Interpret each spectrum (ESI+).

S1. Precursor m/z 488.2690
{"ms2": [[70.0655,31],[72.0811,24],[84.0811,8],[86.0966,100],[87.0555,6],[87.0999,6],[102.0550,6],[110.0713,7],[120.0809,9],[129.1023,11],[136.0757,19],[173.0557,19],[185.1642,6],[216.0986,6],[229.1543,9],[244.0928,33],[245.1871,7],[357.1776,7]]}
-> Likely formula C21H37N5O8 ([M+H]+, ion C21H38N5O8+). A better scan would help confirm this. Retention 2.3 min.
Annotated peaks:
- 70.0655 = C4H8N+
- 72.0811 = C4H10N+
- 84.0811 = C5H10N+
- 86.0966 = C5H12N+
- 87.0555 = C3H7N2O+
- 102.0550 = C4H8NO2+
- 110.0713 = C5H8N3+
- 120.0809 = C8H10N+
- 129.1023 = C6H13N2O+
- 136.0757 = C8H10NO+
- 173.0557 = C6H9N2O4+
- 185.1642 = C10H21N2O+
- 216.0986 = C8H14N3O4+
- 229.1543 = C11H21N2O3+
- 244.0928 = C9H14N3O5+
- 245.1871 = C12H25N2O3+
- 357.1776 = C15H25N4O6+ (loss of C6H13NO2)

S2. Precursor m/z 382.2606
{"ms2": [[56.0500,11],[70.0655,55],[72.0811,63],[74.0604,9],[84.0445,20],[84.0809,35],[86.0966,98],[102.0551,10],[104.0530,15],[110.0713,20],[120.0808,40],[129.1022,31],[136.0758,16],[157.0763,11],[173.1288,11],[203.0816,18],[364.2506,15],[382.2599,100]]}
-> Ion formula probably C21H36NO5+. This ion alone may not settle the call. Retention 2.2 min.
Annotated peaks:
- 364.2506 = C21H34NO4+ (loss of H2O)
- 382.2599 = C21H36NO5+ (precursor)

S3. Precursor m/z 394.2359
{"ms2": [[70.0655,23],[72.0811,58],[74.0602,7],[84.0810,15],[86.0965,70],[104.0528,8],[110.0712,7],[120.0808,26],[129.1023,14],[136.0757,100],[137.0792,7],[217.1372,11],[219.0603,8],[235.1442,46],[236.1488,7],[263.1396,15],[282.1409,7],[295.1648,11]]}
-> Likely formula C20H31N3O5 ([M+H]+, ion C20H32N3O5+). Retention 2.3 min.
Annotated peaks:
- 70.0655 = C4H8N+
- 72.0811 = C4H10N+
- 74.0602 = C3H8NO+
- 84.0810 = C5H10N+
- 86.0965 = C5H12N+
- 110.0712 = C5H8N3+
- 120.0808 = C8H10N+
- 129.1023 = C6H13N2O+
- 136.0757 = C8H10NO+
- 235.1442 = C13H19N2O2+ (loss of C7H13NO3)
- 263.1396 = C14H19N2O3+ (loss of C6H13NO2)
- 295.1648 = C15H23N2O4+ (loss of C5H9NO)

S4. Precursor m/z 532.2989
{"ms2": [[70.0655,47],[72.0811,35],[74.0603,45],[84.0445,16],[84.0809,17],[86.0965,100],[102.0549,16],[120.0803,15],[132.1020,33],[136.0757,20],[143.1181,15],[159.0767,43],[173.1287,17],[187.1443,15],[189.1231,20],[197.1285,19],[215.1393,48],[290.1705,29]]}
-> Ion formula probably C23H42N5O9+. Retention 2.3 min.
Annotated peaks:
- 70.0655 = C4H8N+
- 72.0811 = C4H10N+
- 74.0603 = C3H8NO+
- 84.0445 = C4H6NO+
- 84.0809 = C5H10N+
- 86.0965 = C5H12N+
- 102.0549 = C4H8NO2+
- 120.0803 = C8H10N+
- 132.1020 = C6H14NO2+
- 136.0757 = C8H10NO+
- 143.1181 = C7H15N2O+
- 159.0767 = C6H11N2O3+
- 173.1287 = C8H17N2O2+
- 187.1443 = C9H19N2O2+
- 189.1231 = C8H17N2O3+
- 197.1285 = C10H17N2O2+
- 215.1393 = C10H19N2O3+
- 290.1705 = C12H24N3O5+

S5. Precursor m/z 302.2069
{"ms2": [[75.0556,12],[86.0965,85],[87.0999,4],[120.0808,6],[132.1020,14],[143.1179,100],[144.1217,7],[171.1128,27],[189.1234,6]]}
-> Tentatively Gly-Leu-Ile, CCC(C)C(NC(=O)C(CC(C)C)NC(=O)CN)C(=O)O or a related isomer (C14H27N3O4, [M+H]+). Retention 2.2 min.
Chance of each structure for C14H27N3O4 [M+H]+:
- Gly-Ile-Ile, CCC(C)C(NC(=O)C(NC(=O)CN)C(C)CC)C(=O)O 17%
- Gly-Leu-Ile, CCC(C)C(NC(=O)C(CC(C)C)NC(=O)CN)C(=O)O 5%
- Gly-Ile-Leu, CCC(C)C(NC(=O)CN)C(=O)NC(CC(C)C)C(=O)O 4%
- none of these 74%
Annotated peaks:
- 75.0556 = C2H7N2O+
- 86.0965 = C5H12N+
- 120.0808 = C8H10N+ (loss of C6H18N2O4)
- 132.1020 = C6H14NO2+ (loss of C8H14N2O2)
- 143.1179 = C7H15N2O+ (loss of C7H13NO3)
- 171.1128 = C8H15N2O2+ (loss of C6H13NO2)
- 189.1234 = C8H17N2O3+ (loss of C6H11NO)

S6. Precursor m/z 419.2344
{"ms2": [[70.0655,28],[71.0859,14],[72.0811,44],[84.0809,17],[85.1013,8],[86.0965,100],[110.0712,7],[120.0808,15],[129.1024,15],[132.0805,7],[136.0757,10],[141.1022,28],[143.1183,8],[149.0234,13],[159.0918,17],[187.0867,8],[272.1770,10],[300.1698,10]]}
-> Formula candidates: C26H31N2O3+, score 0.09. Low-mass fragments fit 132.0805 C9H10N+, 120.0808 C8H10N+, 86.0965 C5H12N+, 85.1013 C6H13+, 84.0809 C5H10N+, 72.0811 C4H10N+, 71.0859 C5H11+, 70.0655 C4H8N+. Possible markers: 86.0965 (leucine or isoleucine immonium), 84.0809 (lysine or pipecolate immonium), 70.0655 (proline immonium). Retention 2.2 min.

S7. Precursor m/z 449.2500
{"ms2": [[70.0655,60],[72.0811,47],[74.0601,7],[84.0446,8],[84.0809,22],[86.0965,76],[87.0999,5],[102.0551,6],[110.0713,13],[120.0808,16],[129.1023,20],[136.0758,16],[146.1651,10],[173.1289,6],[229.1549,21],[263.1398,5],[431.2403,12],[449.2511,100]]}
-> Formula candidates: C21H33N6O5+, score 0.25. Neutral losses: H2O to 431.2403. Low-mass fragments fit 146.1651 C7H20N3+, 120.0808 C8H10N+, 102.0551 C4H8NO2+, 86.0965 C5H12N+, 84.0809 C5H10N+, 84.0446 C4H6NO+, 74.0601 C3H8NO+, 72.0811 C4H10N+, 70.0655 C4H8N+. Possible markers: 120.0808 (phenylalanine immonium), 86.0965 (leucine or isoleucine immonium), 84.0809 (lysine or pipecolate immonium). Retention 2.2 min.

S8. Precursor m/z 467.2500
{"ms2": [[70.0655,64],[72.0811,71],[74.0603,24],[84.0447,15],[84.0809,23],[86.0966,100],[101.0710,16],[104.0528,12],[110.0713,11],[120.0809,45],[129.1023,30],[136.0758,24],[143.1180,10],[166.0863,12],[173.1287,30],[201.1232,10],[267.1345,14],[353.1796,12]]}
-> Ion formula probably C22H35N4O7+. Retention 2.2 min.
Annotated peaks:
- 70.0655 = C4H8N+
- 72.0811 = C4H10N+
- 74.0603 = C3H8NO+
- 84.0447 = C4H6NO+
- 84.0809 = C5H10N+
- 86.0966 = C5H12N+
- 101.0710 = C4H9N2O+
- 110.0713 = C5H8N3+
- 120.0809 = C8H10N+
- 129.1023 = C6H13N2O+
- 136.0758 = C8H10NO+
- 143.1180 = C7H15N2O+
- 166.0863 = C9H12NO2+
- 173.1287 = C8H17N2O2+
- 201.1232 = C9H17N2O3+
- 267.1345 = C13H19N2O4+
- 353.1796 = C16H25N4O5+ (loss of C6H10O2)

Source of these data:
Organism: Rattus norvegicus
MS platform: Q Exactive
This injection: material: feces
Data set: ONR RatStudy
Accession: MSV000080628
